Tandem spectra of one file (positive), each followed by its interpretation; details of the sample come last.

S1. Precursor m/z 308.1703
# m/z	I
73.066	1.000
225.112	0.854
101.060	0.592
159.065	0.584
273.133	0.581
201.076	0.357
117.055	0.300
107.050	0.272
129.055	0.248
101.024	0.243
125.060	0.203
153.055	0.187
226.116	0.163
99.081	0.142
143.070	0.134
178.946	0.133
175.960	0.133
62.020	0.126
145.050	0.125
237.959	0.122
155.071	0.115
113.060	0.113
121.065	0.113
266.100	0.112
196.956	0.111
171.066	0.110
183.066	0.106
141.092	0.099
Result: Ion C13H26NO7+, likely [M+NH4]+ of C13H22O7; structure open. Confidence 0.77. Retention time: 3.2 min.
Fragment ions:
73.066 C4H9O+
99.081 C6H11O+
101.024 C4H5O3+
101.060 C5H9O2+
107.050 C7H7O+
113.060 C6H9O2+
117.055 C5H9O3+
121.065 C8H9O+
125.060 C7H9O2+
129.055 C6H9O3+
141.092 C8H13O2+
143.070 C7H11O3+
145.050 C6H9O4+
153.055 C8H9O3+
155.071 C8H11O3+
159.065 C7H11O4+
225.112 C12H17O4+ loss of CH9NO3
273.133 C13H21O6+ loss of H2O + NH3

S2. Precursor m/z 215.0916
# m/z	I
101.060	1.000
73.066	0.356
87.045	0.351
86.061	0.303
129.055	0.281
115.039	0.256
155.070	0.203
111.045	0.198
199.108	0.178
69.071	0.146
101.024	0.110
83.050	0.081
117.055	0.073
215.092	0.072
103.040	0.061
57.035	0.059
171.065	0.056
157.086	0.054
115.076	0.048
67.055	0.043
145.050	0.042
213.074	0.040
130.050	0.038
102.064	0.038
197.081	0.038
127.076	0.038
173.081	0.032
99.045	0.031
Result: Tentative composition C10H15O5+. A better scan would help confirm this. Confidence 0.85. Retention time: 3.2 min.
Fragment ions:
57.035 C3H5O+
67.055 C5H7+
69.071 C5H9+
73.066 C4H9O+
83.050 C5H7O+
87.045 C4H7O2+
101.024 C4H5O3+
101.060 C5H9O2+
103.040 C4H7O3+
111.045 C6H7O2+
115.039 C5H7O3+
115.076 C6H11O2+
117.055 C5H9O3+ loss of C5H6O2
129.055 C6H9O3+ loss of C4H6O2
145.050 C6H9O4+ loss of C4H6O
155.070 C8H11O3+ loss of C2H4O2
157.086 C8H13O3+ loss of C2H2O2
171.065 C8H11O4+ loss of C2H4O
215.092 C10H15O5+ precursor

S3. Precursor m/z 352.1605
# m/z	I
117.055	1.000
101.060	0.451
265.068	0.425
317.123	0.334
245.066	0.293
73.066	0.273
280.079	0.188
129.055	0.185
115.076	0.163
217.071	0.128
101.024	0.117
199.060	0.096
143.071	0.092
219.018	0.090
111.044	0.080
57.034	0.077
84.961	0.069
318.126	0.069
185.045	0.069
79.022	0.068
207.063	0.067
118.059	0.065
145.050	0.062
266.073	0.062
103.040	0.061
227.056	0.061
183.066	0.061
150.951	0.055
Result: By mass alone: 143.071 C7H11O3+, 117.055 C5H9O3+, 115.076 C6H11O2+, 111.044 C6H7O2+, 103.040 C4H7O3+, 101.060 C5H9O2+, 101.024 C4H5O3+, 73.066 C4H9O+. Retention time: 3.2 min.

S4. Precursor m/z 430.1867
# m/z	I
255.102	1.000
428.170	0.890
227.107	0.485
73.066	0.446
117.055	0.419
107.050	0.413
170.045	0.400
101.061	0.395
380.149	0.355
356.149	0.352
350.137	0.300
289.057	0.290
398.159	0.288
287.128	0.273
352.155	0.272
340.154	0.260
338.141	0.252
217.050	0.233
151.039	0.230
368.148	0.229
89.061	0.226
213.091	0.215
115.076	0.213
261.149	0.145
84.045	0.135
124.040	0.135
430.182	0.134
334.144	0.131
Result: Ion C23H28NO7+, likely [M+H]+ of C23H27NO7; structure open. Confidence 0.80. Retention time: 3.2 min.
Fragment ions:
73.066 C4H9O+
84.045 C4H6NO+
89.061 C4H9O2+
101.061 C5H9O2+
107.050 C7H7O+
115.076 C6H11O2+
117.055 C5H9O3+
124.040 C6H6NO2+
151.039 C8H7O3+
170.045 C7H8NO4+
213.091 C14H13O2+
217.050 C12H9O4+
227.107 C15H15O2+
255.102 C16H15O3+
261.149 C16H21O3+
287.128 C17H19O4+
334.144 C21H20NO3+ loss of C2H8O4
338.141 C20H20NO4+ loss of C3H8O3
340.154 C17H24O7+•
350.137 C18H22O7+•
352.155 C21H22NO4+ loss of C2H6O3

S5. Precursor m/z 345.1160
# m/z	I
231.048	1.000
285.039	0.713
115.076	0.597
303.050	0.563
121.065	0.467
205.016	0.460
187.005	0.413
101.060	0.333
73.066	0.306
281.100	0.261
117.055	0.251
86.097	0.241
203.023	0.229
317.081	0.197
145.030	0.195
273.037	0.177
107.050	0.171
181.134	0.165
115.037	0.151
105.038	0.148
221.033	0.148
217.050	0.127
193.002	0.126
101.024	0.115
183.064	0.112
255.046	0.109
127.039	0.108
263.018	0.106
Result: Neutral losses: C6H10O5 to 183.064. By mass alone: 121.065 C8H9O+, 117.055 C5H9O3+, 115.076 C6H11O2+, 107.050 C7H7O+, 101.060 C5H9O2+, 101.024 C4H5O3+, 86.097 C5H12N+, 73.066 C4H9O+. Possible markers: 86.097 (leucine or isoleucine immonium). Retention time: 3.2 min.

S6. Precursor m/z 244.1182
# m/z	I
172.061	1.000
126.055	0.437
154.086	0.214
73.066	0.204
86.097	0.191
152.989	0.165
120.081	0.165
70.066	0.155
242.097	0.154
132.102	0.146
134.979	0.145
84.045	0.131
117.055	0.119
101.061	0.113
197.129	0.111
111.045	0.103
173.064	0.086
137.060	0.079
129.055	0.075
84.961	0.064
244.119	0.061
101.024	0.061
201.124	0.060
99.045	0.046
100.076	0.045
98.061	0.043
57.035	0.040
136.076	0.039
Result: Tentative composition C11H18NO5+. Another ion of the same compound would help confirm this. Confidence 0.71. Retention time: 3.2 min.
Fragment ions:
70.066 C4H8N+
73.066 C4H9O+
84.045 C4H6NO+
86.097 C5H12N+
98.061 C5H8NO+
99.045 C5H7O2+
100.076 C5H10NO+
101.024 C4H5O3+
101.061 C5H9O2+
111.045 C6H7O2+
117.055 C5H9O3+
120.081 C8H10N+
126.055 C6H8NO2+
129.055 C6H9O3+
132.102 C6H14NO2+
137.060 C8H9O2+
154.086 C8H12NO2+ loss of C3H6O3
172.061 C7H10NO4+ loss of C4H8O
244.119 C11H18NO5+ precursor

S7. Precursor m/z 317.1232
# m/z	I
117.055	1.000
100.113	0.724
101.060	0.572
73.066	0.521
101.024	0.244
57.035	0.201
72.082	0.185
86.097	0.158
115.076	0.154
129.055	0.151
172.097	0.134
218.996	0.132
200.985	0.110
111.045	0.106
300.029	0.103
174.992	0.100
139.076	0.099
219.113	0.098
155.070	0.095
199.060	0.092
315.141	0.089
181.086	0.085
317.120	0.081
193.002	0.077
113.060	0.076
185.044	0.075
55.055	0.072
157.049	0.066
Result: By mass alone: 129.055 C6H9O3+, 117.055 C5H9O3+, 115.076 C6H11O2+, 113.060 C6H9O2+, 111.045 C6H7O2+, 101.060 C5H9O2+, 101.024 C4H5O3+, 100.113 C6H14N+, 86.097 C5H12N+, 73.066 C4H9O+, 72.082 C4H10N+. Possible markers: 86.097 (leucine or isoleucine immonium). Retention time: 3.2 min.

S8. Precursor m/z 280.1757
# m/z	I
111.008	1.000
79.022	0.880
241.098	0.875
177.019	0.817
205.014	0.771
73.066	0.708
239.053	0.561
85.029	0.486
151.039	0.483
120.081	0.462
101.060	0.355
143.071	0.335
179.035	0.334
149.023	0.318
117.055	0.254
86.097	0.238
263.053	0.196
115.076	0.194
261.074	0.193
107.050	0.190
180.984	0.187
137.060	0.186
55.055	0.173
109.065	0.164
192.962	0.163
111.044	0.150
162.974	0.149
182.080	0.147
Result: Tentative composition C12H26NO6+. A better scan would help confirm this. Retention time: 3.2 min.

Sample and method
Organism: Fusarium fujikuroi
Acquired on: Q Exactive
Treatment: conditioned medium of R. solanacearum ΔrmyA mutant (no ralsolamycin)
Medium: low-nitrogen ICI medium (6 mM NH4NO3)
Material: culture extract
Study: Fusarium
Tags: Co-Culture 10% ICI 100% ICI
Accession: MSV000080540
